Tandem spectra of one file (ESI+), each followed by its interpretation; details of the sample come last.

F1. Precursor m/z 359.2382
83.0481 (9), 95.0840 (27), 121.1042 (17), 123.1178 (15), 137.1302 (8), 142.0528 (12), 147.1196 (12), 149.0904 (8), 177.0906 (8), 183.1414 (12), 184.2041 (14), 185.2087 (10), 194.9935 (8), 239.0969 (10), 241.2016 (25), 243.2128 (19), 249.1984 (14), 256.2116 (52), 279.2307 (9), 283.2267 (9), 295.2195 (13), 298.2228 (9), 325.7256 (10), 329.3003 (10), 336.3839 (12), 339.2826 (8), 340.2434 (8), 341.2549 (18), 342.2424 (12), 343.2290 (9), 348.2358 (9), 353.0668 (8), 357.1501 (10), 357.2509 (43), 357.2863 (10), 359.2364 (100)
Low-mass fragments fit 123.1178 C9H15+. RT 8.1 min.

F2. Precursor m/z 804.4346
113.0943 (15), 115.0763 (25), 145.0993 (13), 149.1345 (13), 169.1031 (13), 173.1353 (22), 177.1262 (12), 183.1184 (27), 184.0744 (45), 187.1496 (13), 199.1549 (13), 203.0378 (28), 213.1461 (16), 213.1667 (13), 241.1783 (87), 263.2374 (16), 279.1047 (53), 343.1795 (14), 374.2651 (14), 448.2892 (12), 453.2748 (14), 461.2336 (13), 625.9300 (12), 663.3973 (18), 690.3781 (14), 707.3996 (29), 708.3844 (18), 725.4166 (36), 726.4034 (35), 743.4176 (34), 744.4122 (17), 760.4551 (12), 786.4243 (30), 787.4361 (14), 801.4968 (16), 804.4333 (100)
Precursor loses H2O to 786.4243, C2H4O2 to 744.4122. Low-mass fragments fit 115.0763 C6H11O2+. RT 9.0 min.

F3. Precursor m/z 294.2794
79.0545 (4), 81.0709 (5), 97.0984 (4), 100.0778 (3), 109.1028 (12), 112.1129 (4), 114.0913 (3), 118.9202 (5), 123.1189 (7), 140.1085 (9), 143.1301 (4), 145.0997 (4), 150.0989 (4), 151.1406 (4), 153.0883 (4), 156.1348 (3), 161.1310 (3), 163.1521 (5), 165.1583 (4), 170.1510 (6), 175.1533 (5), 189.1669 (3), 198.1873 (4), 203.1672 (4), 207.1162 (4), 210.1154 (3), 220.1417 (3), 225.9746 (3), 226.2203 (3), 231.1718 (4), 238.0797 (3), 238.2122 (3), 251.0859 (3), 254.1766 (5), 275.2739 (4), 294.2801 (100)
Tentative composition C19H36NO+. RT 9.2 min.

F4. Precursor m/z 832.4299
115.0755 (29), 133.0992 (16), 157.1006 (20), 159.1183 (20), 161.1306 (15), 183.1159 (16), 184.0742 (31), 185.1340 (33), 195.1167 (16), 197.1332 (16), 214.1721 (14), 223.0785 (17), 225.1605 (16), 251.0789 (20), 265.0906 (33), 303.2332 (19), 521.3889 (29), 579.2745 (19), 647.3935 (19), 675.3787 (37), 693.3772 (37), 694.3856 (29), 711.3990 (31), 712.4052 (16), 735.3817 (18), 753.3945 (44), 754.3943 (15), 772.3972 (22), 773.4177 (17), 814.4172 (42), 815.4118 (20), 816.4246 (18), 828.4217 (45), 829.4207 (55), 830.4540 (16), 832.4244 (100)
Precursor loses H2O to 814.4172. RT 9.3 min.

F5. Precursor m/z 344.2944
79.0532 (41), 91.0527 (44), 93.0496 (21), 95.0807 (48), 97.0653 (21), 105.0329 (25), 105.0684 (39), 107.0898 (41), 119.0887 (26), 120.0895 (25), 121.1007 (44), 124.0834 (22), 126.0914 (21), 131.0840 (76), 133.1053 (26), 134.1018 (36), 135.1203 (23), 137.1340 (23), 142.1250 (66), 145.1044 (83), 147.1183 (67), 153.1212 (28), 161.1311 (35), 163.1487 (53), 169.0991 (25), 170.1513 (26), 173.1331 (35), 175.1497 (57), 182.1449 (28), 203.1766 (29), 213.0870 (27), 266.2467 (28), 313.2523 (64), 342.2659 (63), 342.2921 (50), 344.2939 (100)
Tentative composition C23H38NO+. This scan alone may not settle the call. Much of the strong signal is not assigned to this ion. RT 9.4 min.

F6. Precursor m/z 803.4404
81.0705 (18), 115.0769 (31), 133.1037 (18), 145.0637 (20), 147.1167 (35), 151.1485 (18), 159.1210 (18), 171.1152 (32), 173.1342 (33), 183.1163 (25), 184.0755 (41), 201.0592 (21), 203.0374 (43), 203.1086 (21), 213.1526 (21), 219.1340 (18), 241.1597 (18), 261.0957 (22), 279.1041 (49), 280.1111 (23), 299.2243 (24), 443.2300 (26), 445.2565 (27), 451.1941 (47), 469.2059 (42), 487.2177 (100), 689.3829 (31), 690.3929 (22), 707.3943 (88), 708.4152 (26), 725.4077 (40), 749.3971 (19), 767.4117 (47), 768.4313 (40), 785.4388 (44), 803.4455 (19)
Low-mass fragments fit 151.1485 C11H19+, 147.1167 C11H15+, 81.0705 C6H9+. RT 9.9 min.

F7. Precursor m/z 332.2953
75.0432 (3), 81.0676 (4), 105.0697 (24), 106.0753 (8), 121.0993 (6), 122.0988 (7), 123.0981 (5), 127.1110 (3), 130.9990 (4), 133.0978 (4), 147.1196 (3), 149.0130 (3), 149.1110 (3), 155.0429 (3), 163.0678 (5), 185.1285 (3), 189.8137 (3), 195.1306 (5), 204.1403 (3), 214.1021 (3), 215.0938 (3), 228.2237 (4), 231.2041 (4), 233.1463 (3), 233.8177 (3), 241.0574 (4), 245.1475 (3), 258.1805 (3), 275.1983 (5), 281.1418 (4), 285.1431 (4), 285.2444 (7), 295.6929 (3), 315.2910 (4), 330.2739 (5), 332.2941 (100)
Tentative composition C22H38NO+. RT 10.1 min.

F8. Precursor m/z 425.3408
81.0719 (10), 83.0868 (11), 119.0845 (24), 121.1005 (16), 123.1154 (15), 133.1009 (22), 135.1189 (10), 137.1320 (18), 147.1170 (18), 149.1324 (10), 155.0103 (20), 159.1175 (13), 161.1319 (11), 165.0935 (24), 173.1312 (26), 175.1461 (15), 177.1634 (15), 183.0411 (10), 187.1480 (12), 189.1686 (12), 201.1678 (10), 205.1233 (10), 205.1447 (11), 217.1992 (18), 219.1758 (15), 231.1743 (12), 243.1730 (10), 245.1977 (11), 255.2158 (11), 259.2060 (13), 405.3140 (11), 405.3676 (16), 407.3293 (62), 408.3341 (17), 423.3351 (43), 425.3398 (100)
Composition C29H45O2+; not identified further. RT 10.5 min.

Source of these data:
Source: Mus musculus
MS platform: maXis
Preparation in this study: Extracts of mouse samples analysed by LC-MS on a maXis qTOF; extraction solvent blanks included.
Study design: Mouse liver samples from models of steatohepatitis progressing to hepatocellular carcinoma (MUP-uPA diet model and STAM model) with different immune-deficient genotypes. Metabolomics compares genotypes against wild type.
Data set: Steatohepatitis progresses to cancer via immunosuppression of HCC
